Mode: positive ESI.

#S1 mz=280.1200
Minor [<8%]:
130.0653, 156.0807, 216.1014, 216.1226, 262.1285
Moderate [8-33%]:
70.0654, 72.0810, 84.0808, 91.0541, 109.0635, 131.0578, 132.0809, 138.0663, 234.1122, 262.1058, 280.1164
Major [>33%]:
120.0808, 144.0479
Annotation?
Likely metal adduct ion. Eluted at 37 s.

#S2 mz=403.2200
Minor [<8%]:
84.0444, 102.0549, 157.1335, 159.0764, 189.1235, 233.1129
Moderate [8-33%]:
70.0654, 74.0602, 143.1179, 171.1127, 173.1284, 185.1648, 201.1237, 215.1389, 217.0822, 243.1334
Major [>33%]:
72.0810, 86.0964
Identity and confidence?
Tentative composition C17H31N4O7+. Eluted at 40 s.
Peaks:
- 243.1334 C11H19N2O4+ (C6H12N2O3 lost)
- 233.1129 C9H17N2O5+ (C8H14N2O2 lost)
- 217.0822 C8H13N2O5+ (C9H18N2O2 lost)
- 215.1389 C10H19N2O3+ (C7H12N2O4 lost)
- 201.1237 C9H17N2O3+
- 189.1235 C8H17N2O3+
- 185.1648 C10H21N2O+
- 173.1284 C8H17N2O2+
- 171.1127 C8H15N2O2+
- 159.0764 C6H11N2O3+
- 157.1335 C8H17N2O+
- 143.1179 C7H15N2O+
- 102.0549 C4H8NO2+
- 86.0964 C5H12N+
- 84.0444 C4H6NO+
- 74.0602 C3H8NO+
- 72.0810 C4H10N+
- 70.0654 C4H8N+

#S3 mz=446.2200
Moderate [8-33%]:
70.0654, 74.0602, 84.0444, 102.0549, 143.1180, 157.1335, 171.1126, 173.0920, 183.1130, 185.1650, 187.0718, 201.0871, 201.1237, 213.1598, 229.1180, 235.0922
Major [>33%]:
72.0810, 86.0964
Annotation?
Low-mass fragments fit 102.0549 C4H8NO2+, 86.0964 C5H12N+, 84.0444 C4H6NO+, 74.0602 C3H8NO+, 72.0810 C4H10N+, 70.0654 C4H8N+. Possible markers: 86.0964 (leucine or isoleucine immonium), 70.0654 (proline immonium). No formula scored well. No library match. Eluted at 41 s.

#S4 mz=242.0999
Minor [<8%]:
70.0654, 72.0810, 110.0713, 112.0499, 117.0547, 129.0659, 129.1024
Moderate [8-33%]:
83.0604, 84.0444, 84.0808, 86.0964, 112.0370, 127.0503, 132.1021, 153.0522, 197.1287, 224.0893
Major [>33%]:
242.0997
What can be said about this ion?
Composition C9H17NNaO5+; not identified further. Eluted at 38 s.
Peaks:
- 242.0997 precursor
- 224.0893 C9H15NNaO4+ (H2O lost)
- 153.0522 C6H10NaO3+ (C3H7NO2 lost)
- 132.1021 C6H14NO2+ (C3H3NaO3 lost)
- 117.0547 C5H9O3+ (C4H8NNaO2 lost)
- 112.0370 C3H7NNaO2+ (C6H10O3 lost)
- 86.0964 C5H12N+ (C4H5NaO5 lost)
- 84.0808 C5H10N+ (C4H7NaO5 lost)
- 84.0444 C4H6NO+ (C5H11NaO4 lost)
- 72.0810 C4H10N+ (C5H7NaO5 lost)
- 70.0654 C4H8N+ (C5H9NaO5 lost)

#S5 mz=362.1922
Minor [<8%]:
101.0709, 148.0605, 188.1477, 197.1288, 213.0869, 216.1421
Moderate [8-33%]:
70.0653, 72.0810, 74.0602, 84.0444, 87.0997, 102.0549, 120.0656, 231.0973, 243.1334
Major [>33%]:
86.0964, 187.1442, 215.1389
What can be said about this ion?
Tentatively Leu-Thr-Glu, CC(C)CC(N)C(=O)NC(C(=O)NC(CCC(=O)O)C(=O)O)C(C)O or a related isomer (C15H27N3O7, [M+H]+). Eluted at 39 s.
Peaks:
- 243.1334 C11H19N2O4+ (C4H9NO3 lost)
- 231.0973 C9H15N2O5+ (C6H13NO2 lost)
- 215.1389 C10H19N2O3+ (C5H9NO4 lost)
- 213.0869 C9H13N2O4+ (C6H15NO3 lost)
- 197.1288 C10H17N2O2+ (C5H11NO5 lost)
- 187.1442 C9H19N2O2+ (C6H9NO5 lost)
- 148.0605 C5H10NO4+
- 120.0656 C4H10NO3+
- 102.0549 C4H8NO2+
- 101.0709 C4H9N2O+
- 86.0964 C5H12N+
- 84.0444 C4H6NO+
- 74.0602 C3H8NO+
- 72.0810 C4H10N+
- 70.0653 C4H8N+
Structure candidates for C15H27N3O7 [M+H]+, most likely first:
- Leu-Glu-Thr, CC(C)CC(N)C(=O)NC(CCC(=O)O)C(=O)NC(C(=O)O)C(C)O 0.09
- Ile-Glu-Thr, CCC(C)C(N)C(=O)NC(CCC(=O)O)C(=O)NC(C(=O)O)C(C)O 0.05
- Leu-Thr-Glu, CC(C)CC(N)C(=O)NC(C(=O)NC(CCC(=O)O)C(=O)O)C(C)O 0.04
- none of these 0.82

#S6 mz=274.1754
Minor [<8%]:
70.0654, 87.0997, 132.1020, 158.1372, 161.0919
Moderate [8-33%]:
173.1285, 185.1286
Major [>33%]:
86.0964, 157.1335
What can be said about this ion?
Ion C12H24N3O4+, likely [M+H]+ of C12H23N3O4; structure open. Likely class: Polypeptides. Eluted at 37 s.
Peaks:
- 185.1286 C9H17N2O2+ (C3H7NO2 lost)
- 173.1285 C8H17N2O2+ (C4H7NO2 lost)
- 161.0919 C6H13N2O3+ (C6H11NO lost)
- 157.1335 C8H17N2O+ (C4H7NO3 lost)
- 132.1020 C6H14NO2+ (C6H10N2O2 lost)
- 86.0964 C5H12N+ (C7H12N2O4 lost)
- 70.0654 C4H8N+
Structure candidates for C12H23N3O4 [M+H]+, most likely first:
- Ile-Ala-Ala, CCC(C)C(N)C(=O)NC(C)C(=O)NC(C)C(=O)O 0.13
- Leu-Ala-Ala, CC(C)CC(N)C(=O)NC(C)C(=O)NC(C)C(=O)O 0.07
- Ala-Ile-Ala, CCC(C)C(NC(=O)C(C)N)C(=O)NC(C)C(=O)O 0.05
- Ala-Leu-Ala, CC(C)CC(NC(=O)C(C)N)C(=O)NC(C)C(=O)O 0.03
- none of these 0.72

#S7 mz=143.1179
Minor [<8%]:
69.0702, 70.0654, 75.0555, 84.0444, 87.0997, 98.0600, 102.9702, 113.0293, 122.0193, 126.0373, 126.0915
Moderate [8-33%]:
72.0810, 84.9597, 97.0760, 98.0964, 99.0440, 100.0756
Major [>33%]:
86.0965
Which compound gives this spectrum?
Tentative composition C7H15N2O+. Eluted at 42 s.
Peaks:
- 126.0915 C7H12NO+ (NH3 lost)
- 100.0756 C5H10NO+ (C2H5N lost)
- 98.0964 C6H12N+ (CH3NO lost)
- 98.0600 C5H8NO+ (C2H7N lost)
- 97.0760 C5H9N2+ (C2H6O lost)
- 86.0965 C5H12N+ (C2H3NO lost)
- 84.0444 C4H6NO+ (C3H9N lost)
- 75.0555 C2H7N2O+ (C5H8 lost)
- 72.0810 C4H10N+ (C3H5NO lost)
- 70.0654 C4H8N+ (C3H7NO lost)
- 69.0702 C5H9+ (C2H6N2O lost)

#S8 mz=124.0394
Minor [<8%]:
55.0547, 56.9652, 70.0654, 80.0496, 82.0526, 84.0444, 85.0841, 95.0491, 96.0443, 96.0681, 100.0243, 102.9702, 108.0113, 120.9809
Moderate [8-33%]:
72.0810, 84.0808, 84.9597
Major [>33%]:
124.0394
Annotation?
Ion C6H6NO2+, likely [M+H]+ of C6H5NO2; structure open. Eluted at 39 s.

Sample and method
Organism: Mus musculus
Mass spectrometer: Q Exactive
Sample: method: RPLC positive mode Q Exactive; treatment: air (control); genotype: Ldlr knockout; time: age 16 weeks; material: feces; medium: high-fat diet; health: healthy
Data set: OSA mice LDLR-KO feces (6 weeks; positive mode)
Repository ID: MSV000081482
